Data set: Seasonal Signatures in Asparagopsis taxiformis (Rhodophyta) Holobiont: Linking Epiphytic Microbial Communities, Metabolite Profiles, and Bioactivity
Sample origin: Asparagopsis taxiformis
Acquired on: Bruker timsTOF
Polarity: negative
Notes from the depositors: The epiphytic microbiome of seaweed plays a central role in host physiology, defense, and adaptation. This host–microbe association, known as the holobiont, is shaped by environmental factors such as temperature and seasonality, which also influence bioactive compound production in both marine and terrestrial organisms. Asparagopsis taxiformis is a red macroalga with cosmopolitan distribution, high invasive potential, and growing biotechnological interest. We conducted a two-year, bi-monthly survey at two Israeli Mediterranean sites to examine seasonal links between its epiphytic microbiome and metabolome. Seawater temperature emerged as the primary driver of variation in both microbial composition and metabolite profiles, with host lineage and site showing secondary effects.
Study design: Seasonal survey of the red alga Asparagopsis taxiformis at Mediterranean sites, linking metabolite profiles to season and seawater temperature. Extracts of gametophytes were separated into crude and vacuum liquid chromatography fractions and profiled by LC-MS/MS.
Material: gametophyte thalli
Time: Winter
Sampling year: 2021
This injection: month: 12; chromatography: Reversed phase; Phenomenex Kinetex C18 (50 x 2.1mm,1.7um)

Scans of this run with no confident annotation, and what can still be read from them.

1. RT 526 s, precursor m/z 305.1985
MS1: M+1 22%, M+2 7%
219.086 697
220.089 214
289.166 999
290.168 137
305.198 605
Ion formula probably C15H29O6-. A better scan would help confirm this.

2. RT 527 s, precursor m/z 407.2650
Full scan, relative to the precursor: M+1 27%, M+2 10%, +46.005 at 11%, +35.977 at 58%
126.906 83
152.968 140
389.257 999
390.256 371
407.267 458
Ion formula probably C20H39O8-. A better scan would help confirm this.

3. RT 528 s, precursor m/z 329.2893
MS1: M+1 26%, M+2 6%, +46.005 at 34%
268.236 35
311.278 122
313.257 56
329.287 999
Ion formula probably C20H41OS-. A better scan would help confirm this. (p = 0.77).
Assigned peaks: 311.278: C20H39S- (H2O lost); 313.257: C19H37OS- (CH4 lost); 329.287: precursor
